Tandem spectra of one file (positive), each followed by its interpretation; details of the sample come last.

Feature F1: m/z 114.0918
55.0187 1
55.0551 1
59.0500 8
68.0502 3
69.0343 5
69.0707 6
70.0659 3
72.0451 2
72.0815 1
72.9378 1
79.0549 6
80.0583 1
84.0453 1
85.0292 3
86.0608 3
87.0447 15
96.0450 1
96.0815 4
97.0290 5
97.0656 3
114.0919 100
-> Ion formula C6H12NO+; adduct and structure open. (p = 0.99). tR 1.7 min.
Fragment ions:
- 114.0919 precursor
- 97.0656 C6H9O+ (NH3 lost)
- 96.0815 C6H10N+ (H2O lost)
- 86.0608 C4H8NO+ (C2H4 lost)
- 84.0453 C4H6NO+ (C2H6 lost)
- 79.0549 C6H7+ (H2O + NH3 lost)
- 72.0815 C4H10N+ (C2H2O lost)
- 72.0451 C3H6NO+ (C3H6 lost)
- 70.0659 C4H8N+ (C2H4O lost)
- 69.0707 C5H9+ (CH3NO lost)
- 69.0343 C4H5O+ (C2H7N lost)
- 68.0502 C4H6N+ (C2H6O lost)
- 59.0500 C3H7O+ (C3H5N lost)
- 55.0551 C4H7+ (C2H5NO lost)
- 55.0187 C3H3O+ (C3H9N lost)

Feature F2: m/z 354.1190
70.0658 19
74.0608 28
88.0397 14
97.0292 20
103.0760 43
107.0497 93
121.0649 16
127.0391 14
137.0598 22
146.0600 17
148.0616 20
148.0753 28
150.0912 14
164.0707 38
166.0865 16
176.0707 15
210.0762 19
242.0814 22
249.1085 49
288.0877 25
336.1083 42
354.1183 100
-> Ion formula probably C16H20NO8+. (p = 0.83). tR 1.8 min.
Fragment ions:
- 354.1183 precursor
- 336.1083 C16H18NO7+ (H2O lost)
- 288.0877 C15H14NO5+ (CH6O3 lost)
- 242.0814 C14H12NO3+
- 210.0762 C10H12NO4+
- 176.0707 C10H10NO2+
- 166.0865 C9H12NO2+
- 164.0707 C9H10NO2+
- 150.0912 C9H12NO+
- 148.0616 C5H10NO4+
- 146.0600 C9H8NO+
- 137.0598 C8H9O2+
- 127.0391 C6H7O3+
- 121.0649 C8H9O+
- 107.0497 C7H7O+
- 103.0760 C5H11O2+
- 97.0292 C5H5O2+
- 88.0397 C3H6NO2+
- 74.0608 C3H8NO+
- 70.0658 C4H8N+

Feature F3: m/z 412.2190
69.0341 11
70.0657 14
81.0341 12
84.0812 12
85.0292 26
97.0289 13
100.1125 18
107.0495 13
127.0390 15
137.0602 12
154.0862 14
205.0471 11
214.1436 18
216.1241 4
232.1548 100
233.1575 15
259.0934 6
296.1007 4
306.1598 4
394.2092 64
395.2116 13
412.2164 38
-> C17H34NO10+; most likely C17H33NO10 as [M+H]+. No structure assigned. (p = 0.79). tR 1.8 min.
Fragment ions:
- 412.2164 precursor
- 394.2092 C17H32NO9+ (H2O lost)
- 232.1548 C11H22NO4+
- 154.0862 C8H12NO2+
- 137.0602 C8H9O2+
- 127.0390 C6H7O3+
- 107.0495 C7H7O+
- 100.1125 C6H14N+
- 97.0289 C5H5O2+
- 85.0292 C4H5O2+
- 84.0812 C5H10N+
- 81.0341 C5H5O+
- 70.0657 C4H8N+
- 69.0341 C4H5O+

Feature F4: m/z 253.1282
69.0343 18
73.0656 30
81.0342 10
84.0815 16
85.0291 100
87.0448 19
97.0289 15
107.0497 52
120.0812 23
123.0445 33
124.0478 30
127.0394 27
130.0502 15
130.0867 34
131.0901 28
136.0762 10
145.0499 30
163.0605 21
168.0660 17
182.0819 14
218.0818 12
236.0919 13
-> Losses from the precursor: C6H12O6 to 73.0656. Low-mass fragments fit 168.0660 C8H10NO3+, 163.0605 C6H11O5+, 136.0762 C8H10NO+, 130.0867 C6H12NO2+, 130.0502 C5H8NO3+, 120.0812 C8H10N+, 87.0448 C4H7O2+, 85.0291 C4H5O2+, 84.0815 C5H10N+, 81.0342 C5H5O+, 73.0656 C4H9O+. Commonly read as 163.0605 (hexose oxonium), 120.0812 (phenylalanine immonium), 84.0815 (lysine or pipecolate immonium), though other structures fit. No formula scored well. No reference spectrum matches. tR 1.8 min.

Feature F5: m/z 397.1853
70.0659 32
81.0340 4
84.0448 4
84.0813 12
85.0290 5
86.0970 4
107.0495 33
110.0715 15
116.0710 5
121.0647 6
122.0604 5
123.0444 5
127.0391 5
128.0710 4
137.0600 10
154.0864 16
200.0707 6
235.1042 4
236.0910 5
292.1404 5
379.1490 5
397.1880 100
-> Low-mass fragments fit 128.0710 C6H10NO2+, 127.0391 C6H7O3+, 123.0444 C7H7O2+, 122.0604 C7H8NO+, 116.0710 C5H10NO2+, 110.0715 C5H8N3+, 107.0495 C7H7O+, 86.0970 C5H12N+, 85.0290 C4H5O2+, 84.0813 C5H10N+, 84.0448 C4H6NO+, 81.0340 C5H5O+, 70.0659 C4H8N+. Commonly read as 110.0715 (histidine immonium), 84.0813 (lysine or pipecolate immonium), 70.0659 (proline immonium), though other structures fit. No formula scored well. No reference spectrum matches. tR 1.9 min.

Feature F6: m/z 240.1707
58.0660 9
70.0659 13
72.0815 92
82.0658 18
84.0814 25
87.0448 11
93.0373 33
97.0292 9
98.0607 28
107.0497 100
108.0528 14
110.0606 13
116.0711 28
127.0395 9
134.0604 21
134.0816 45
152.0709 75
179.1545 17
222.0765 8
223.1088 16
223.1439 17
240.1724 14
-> C12H22N3O2+; most likely C12H21N3O2 as [M+H]+. No structure assigned. (p = 0.74). tR 1.9 min.
Fragment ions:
- 240.1724 precursor
- 179.1545 C11H19N2+ (CH3NO2 lost)
- 152.0709 C8H10NO2+ (C4H12N2 lost)
- 116.0711 C5H10NO2+
- 110.0606 C6H8NO+
- 107.0497 C7H7O+
- 98.0607 C5H8NO+
- 97.0292 C5H5O2+
- 87.0448 C4H7O2+
- 84.0814 C5H10N+
- 82.0658 C5H8N+
- 72.0815 C4H10N+
- 70.0659 C4H8N+
- 58.0660 C3H8N+
Chance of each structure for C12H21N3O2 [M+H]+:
- NCCCCNCCCNC(=O)c1ccco1 (in silico), p=0.20
- other, p=0.80

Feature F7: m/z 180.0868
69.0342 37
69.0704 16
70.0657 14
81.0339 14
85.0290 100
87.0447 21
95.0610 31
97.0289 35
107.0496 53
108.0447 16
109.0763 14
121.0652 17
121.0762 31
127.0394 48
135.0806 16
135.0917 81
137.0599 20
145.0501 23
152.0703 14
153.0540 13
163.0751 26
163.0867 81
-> Ion formula probably C6H14NO5+. tR 1.9 min.

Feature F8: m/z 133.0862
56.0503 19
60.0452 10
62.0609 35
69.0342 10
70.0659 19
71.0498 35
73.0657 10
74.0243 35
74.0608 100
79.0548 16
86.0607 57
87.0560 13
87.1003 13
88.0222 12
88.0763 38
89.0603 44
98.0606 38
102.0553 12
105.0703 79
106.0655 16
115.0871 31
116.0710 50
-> Losses from the precursor: 3 H2O to 79.0548. Low-mass fragments fit 102.0553 C4H8NO2+, 89.0603 C4H9O2+, 88.0763 C4H10NO+, 87.0560 C3H7N2O+, 86.0607 C4H8NO+, 74.0608 C3H8NO+, 74.0243 C2H4NO2+, 71.0498 C4H7O+, 70.0659 C4H8N+. Commonly read as 89.0603 (polyethylene glycol unit), 70.0659 (proline immonium), though other structures fit. No formula scored well. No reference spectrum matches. tR 1.9 min.

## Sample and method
Source: Cyrtopodium glutiniferum
MS platform: Q Exactive Plus
Preparation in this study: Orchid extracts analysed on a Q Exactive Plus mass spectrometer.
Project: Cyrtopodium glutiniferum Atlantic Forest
